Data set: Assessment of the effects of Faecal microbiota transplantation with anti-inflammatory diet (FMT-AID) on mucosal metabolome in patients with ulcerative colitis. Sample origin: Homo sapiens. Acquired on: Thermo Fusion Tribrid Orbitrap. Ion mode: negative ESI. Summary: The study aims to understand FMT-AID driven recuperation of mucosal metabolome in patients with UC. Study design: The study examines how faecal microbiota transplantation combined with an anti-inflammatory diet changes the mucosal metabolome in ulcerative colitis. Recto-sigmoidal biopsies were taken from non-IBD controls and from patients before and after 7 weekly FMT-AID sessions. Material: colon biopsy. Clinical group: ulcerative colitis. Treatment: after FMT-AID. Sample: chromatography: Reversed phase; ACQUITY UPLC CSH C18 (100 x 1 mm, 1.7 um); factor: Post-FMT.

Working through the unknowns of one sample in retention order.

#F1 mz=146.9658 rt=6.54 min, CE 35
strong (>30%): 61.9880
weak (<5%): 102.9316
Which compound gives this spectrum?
Reads as inorganic or metal-containing ion. This scan alone may not settle the call. Confidence 0.78.

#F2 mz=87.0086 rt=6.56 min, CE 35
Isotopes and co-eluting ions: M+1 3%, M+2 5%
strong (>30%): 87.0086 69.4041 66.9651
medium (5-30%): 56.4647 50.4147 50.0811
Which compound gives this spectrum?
Composition C3H3O3-; not identified further. May be an in-source fragment. Much of the strong signal is not assigned to this ion.

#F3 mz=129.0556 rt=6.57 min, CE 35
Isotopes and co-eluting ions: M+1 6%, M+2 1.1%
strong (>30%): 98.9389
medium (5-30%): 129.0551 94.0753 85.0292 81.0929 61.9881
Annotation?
Ion formula probably C6H9O3-. This scan alone may not settle the call. Much of the strong signal is not assigned to this ion.

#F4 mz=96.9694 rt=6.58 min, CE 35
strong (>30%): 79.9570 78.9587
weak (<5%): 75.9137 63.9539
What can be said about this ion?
Reads as inorganic or metal-containing ion. Confidence 0.65. The spectrum may be mixed.

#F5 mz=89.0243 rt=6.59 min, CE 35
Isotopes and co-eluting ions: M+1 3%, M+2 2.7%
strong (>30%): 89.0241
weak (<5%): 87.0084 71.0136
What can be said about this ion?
Mass differences fit H2O to 71.0136. Likely formula C3H6O3 ([M-H]-, ion C3H5O3-). Confidence 0.97.
Candidates for C3H6O3 [M-H]-, with the chance of each: Lactic acid, CC(O)C(=O)O: 49%; Dihydroxyacetone, O=C(CO)CO: 8%; none of these: 43%

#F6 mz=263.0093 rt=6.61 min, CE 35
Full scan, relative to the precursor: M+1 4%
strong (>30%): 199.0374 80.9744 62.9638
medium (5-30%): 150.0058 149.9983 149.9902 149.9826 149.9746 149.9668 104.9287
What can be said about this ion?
Reads as inorganic or metal-containing ion. Confidence 0.80.

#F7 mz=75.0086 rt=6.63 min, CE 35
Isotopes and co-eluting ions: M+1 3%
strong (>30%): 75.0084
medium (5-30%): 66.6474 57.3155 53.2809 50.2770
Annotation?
Composition C2H3O3-; not identified further. This scan alone may not settle the call.

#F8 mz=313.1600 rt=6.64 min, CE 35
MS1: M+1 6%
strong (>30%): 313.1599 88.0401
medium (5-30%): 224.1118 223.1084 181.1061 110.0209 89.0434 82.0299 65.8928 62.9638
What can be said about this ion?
Likely formula C14H23N3O5 ([M-H]-, ion C14H22N3O5-). What was isolated is the M+1 isotope of that ion. Confidence 0.88.

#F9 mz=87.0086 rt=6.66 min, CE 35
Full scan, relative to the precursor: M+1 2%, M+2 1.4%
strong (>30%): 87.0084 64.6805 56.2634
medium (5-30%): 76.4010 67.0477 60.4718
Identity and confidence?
Composition C3H3O3-; not identified further. May be an in-source fragment. Much of the strong signal is not assigned to this ion.

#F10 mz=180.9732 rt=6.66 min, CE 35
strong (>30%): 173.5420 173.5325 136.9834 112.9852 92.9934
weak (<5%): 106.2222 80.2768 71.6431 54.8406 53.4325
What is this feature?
Mass differences fit CO2 to 136.9834. Composition C3HF3NaO4-; not identified further. Another ion of the same compound would help confirm this. Much of the strong signal is not assigned to this ion. The spectrum may be mixed.

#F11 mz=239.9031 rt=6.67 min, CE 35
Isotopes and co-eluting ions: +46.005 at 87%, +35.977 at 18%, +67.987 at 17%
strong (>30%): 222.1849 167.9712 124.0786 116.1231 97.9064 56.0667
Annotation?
Reads as inorganic or metal-containing ion. This scan alone may not settle the call. Confidence 0.78.

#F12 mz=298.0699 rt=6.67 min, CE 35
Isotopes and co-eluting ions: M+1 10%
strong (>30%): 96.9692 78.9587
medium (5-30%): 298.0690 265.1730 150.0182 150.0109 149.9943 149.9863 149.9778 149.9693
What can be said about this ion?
Likely formula C9H18NO8P ([M-H]-, ion C9H17NO8P-). This scan alone may not settle the call. Confidence 0.84.
Candidates for C9H18NO8P [M-H]-, with the chance of each: Phosphopantothenic acid, CC(C)(COP(=O)(O)O)C(O)C(=O)NCCC(=O)O: 37%; CC(=O)NC1C(O)CC(COP(=O)(O)O)C(O)C1O: 6%; none of these: 57%

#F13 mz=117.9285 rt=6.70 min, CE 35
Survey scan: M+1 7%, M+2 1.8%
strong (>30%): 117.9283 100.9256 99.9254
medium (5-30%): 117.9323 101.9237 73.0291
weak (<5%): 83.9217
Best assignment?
Reads as inorganic or metal-containing ion. Confidence 0.80.

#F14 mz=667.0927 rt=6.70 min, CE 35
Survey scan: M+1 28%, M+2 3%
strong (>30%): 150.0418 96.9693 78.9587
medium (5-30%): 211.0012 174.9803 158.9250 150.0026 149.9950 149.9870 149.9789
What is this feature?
Peaks explained: 150.0418 C5H4N5O-, 96.9693 H2O4P-, 78.9587 O3P-. Tentatively Nc1ccn(C2OC(COP(=O)(O)O)C(OP(=O)(O)OCC3OC(n4cnc5c(=O)[nH]c(N)nc54)C(O)C3O)C2O)c(=O)n1 or a related isomer (C19H26N8O15P2, [M-H]-). Confidence 0.52.
Candidates for C19H26N8O15P2 [M-H]-, with the chance of each: Nc1ccn(C2OC(COP(=O)(O)O)C(OP(=O)(O)OCC3OC(n4cnc5c(=O)[nH]c(N)nc54)C(O)C3O)C2O)c(=O)n1: 21%; Nc1ccn(C2OC(COP(=O)(O)OC3C(COP(=O)(O)O)OC(n4cnc5c(O)nc(N)nc54)C3O)C(O)C2O)c(=O)n1: 9%; Nc1ccn(C2OC(CO)C(OP(=O)(O)OCC3OC(n4cnc5c(=O)[nH]c(N)nc54)C(O)C3OP(=O)(O)O)C2O)c(=O)n1: 7%; Nc1ccn(C2OC(COP(=O)(O)OC3C(CO)OC(n4cnc5c(=O)[nH]c(N)nc54)C3O)C(OP(=O)(O)O)C2O)c(=O)n1 (in silico): 3%; none of these: 60%

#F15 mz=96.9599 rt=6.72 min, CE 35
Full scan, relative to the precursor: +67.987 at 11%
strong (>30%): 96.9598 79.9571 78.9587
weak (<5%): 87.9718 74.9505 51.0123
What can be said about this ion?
Reads as inorganic or metal-containing ion. Confidence 0.65.
